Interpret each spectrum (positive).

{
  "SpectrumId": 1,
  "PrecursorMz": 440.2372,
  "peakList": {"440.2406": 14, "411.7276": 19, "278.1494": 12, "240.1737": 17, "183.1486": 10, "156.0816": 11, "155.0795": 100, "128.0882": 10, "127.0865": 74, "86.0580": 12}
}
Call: No confident match or formula. tR 98 s.

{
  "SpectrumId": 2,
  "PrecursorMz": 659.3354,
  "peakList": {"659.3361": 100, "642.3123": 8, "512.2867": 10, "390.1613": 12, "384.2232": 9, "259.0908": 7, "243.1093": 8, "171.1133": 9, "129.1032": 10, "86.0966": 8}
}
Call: C27H47N8O11+; most likely C27H46N8O11 as [M+H]+. No structure assigned. Likely class: Polypeptides. A better scan would help confirm this. tR 101 s.
Peak assignments: 86.0966 C5H12N+; 171.1133 C8H15N2O2+; 390.1613 C14H24N5O8+; 642.3123 C27H44N7O11+ (NH3 lost); 659.3361 C27H47N8O11+ (precursor)

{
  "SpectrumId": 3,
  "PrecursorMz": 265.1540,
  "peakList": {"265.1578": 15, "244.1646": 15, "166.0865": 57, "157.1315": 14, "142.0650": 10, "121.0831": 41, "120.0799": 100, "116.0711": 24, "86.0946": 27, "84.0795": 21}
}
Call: C14H21N2O3+; most likely C14H20N2O3 as [M+H]+. No structure assigned. Likely class: Carboxylic acids and derivatives. tR 104 s.
Peak assignments: 84.0795 C5H10N+ (C9H11NO3 lost); 116.0711 C5H10NO2+ (C9H11NO lost); 120.0799 C8H10N+ (C6H11NO3 lost); 142.0650 C10H8N+ (C4H13NO3 lost); 166.0865 C9H12NO2+ (C5H9NO lost)
Possible structures for C14H20N2O3 [M+H]+ (probability): 2-(5-aminopentanoylamino)-3-phenylpropanoic acid, NCCCCC(=O)NC(Cc1ccccc1)C(=O)O, p=19%; Valylphenylalanine, CC(C)C(N)C(=O)NC(Cc1ccccc1)C(=O)O, p=5%; something else, p=76%

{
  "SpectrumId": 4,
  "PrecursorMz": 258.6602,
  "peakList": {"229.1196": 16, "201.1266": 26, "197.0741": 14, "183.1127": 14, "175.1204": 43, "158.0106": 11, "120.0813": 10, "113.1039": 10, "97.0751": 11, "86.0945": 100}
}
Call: Unknown. tR 104 s.

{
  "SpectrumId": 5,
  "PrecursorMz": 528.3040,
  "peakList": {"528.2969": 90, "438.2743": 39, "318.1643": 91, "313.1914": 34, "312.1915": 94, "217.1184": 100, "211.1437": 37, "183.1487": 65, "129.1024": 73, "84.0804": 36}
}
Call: C24H42N5O8+; most likely C24H41N5O8 as [M+H]+. No structure assigned. tR 106 s.
Peak assignments: 84.0804 C5H10N+; 129.1024 C6H13N2O+; 183.1487 C10H19N2O+; 211.1437 C11H19N2O2+; 217.1184 C9H17N2O4+; 312.1915 C15H26N3O4+; 318.1643 C13H24N3O6+; 438.2743 C23H38N2O6+•; 528.2969 C24H42N5O8+ (precursor)

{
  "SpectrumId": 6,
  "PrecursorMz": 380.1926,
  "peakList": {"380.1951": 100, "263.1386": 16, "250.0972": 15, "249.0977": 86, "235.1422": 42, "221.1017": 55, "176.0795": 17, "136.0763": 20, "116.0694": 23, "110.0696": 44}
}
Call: C17H26N5O5+; most likely C17H25N5O5 as [M+H]+. No structure assigned. Likely class: Polypeptides. tR 107 s.
Peak assignments: 116.0694 C5H10NO2+; 136.0763 C8H10NO+; 221.1017 C10H13N4O2+ (C7H13NO3 lost); 249.0977 C11H13N4O3+ (C6H13NO2 lost); 250.0972 C15H12N3O+ (C2H14N2O4 lost); 263.1386 C14H19N2O3+ (C3H7N3O2 lost); 380.1951 C17H26N5O5+ (precursor)

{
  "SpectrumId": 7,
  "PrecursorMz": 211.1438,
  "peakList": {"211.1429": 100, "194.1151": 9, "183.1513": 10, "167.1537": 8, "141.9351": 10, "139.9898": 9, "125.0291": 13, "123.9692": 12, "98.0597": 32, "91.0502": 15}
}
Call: C11H19N2O2+; most likely C11H18N2O2 as [M+H]+. No structure assigned. tR 108 s.

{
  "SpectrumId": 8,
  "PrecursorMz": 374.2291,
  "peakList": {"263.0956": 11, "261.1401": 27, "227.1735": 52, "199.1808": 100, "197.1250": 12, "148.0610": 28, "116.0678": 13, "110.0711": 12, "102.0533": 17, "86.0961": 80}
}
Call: C17H32N3O6+; most likely C17H31N3O6 as [M+H]+. No structure assigned. tR 110 s.
Peak assignments: 86.0961 C5H12N+; 110.0711 C5H8N3+; 148.0610 C5H10NO4+; 199.1808 C11H23N2O+ (C6H9NO5 lost); 227.1735 C12H23N2O2+ (C5H9NO4 lost)
Possible structures for C17H31N3O6 [M+H]+ (probability): Leu-Leu-Glu, CC(C)CC(N)C(=O)NC(CC(C)C)C(=O)NC(CCC(=O)O)C(=O)O, p=18%; Ile-Ile-Glu, CCC(C)C(N)C(=O)NC(C(=O)NC(CCC(=O)O)C(=O)O)C(C)CC, p=18%; Leu-Ile-Glu, CCC(C)C(NC(=O)C(N)CC(C)C)C(=O)NC(CCC(=O)O)C(=O)O, p=8%; Ile-Leu-Glu, CCC(C)C(N)C(=O)NC(CC(C)C)C(=O)NC(CCC(=O)O)C(=O)O, p=6%; something else, p=50%

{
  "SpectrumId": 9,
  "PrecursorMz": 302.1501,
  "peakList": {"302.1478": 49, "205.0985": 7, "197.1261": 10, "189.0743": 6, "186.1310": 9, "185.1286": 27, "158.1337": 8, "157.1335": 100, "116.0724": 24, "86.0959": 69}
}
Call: Ion formula probably C16H20N3O3+. A better scan would help confirm this. tR 111 s.

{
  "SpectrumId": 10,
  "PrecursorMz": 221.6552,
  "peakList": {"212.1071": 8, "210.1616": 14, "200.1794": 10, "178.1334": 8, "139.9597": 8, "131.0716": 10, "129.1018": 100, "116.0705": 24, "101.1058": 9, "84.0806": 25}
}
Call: Unassigned. tR 113 s.

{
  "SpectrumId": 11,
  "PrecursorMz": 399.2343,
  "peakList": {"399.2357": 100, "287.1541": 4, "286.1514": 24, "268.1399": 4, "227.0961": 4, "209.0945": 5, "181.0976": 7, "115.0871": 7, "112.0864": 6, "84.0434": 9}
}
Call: C17H31N6O5+; most likely C17H30N6O5 as [M+H]+. No structure assigned. tR 114 s.
Peak assignments: 84.0434 C4H6NO+; 112.0864 C5H10N3+; 115.0871 C5H11N2O+; 181.0976 C9H13N2O2+; 268.1399 C11H18N5O3+ (C6H13NO2 lost); 286.1514 C11H20N5O4+ (C6H11NO lost); 399.2357 C17H31N6O5+ (precursor)

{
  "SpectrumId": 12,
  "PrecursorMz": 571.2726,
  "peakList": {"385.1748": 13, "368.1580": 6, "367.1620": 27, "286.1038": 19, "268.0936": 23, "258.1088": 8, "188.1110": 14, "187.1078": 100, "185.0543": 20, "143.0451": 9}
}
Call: C24H39N6O10+; most likely C24H38N6O10 as [M+H]+. No structure assigned. tR 115 s.
Peak assignments: 143.0451 C5H7N2O3+; 185.0543 C7H9N2O4+; 187.1078 C8H15N2O3+; 258.1088 C10H16N3O5+; 368.1580 C15H22N5O6+; 385.1748 C21H25N2O5+ (C3H14N4O5 lost)

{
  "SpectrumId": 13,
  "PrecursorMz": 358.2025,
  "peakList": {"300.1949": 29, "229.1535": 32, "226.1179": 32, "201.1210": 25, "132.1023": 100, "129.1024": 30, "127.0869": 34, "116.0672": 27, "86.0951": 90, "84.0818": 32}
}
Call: Fragments with one fitting formula: 132.1023 C6H14NO2+, 127.0869 C6H11N2O+, 86.0951 C5H12N+. tR 117 s.

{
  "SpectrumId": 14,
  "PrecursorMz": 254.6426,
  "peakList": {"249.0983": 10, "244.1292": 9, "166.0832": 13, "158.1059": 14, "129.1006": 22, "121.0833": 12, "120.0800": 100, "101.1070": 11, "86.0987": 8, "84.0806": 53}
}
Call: Not annotated. tR 118 s.

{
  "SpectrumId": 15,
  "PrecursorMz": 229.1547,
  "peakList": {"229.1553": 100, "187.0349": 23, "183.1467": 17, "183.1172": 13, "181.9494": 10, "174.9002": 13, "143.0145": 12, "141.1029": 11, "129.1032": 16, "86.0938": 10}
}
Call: Ion formula probably C11H21N2O3+. Possibly formed in the source. tR 119 s.

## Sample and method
Organism listed for the study: Homo sapiens
Instrument: maXis
Setting: aerobic
Material: culture supernatant
Extract: SPE, 100% methanol elution
Method: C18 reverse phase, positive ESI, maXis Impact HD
Medium: brain heart infusion broth
Dataset: HMP cultures full set
MassIVE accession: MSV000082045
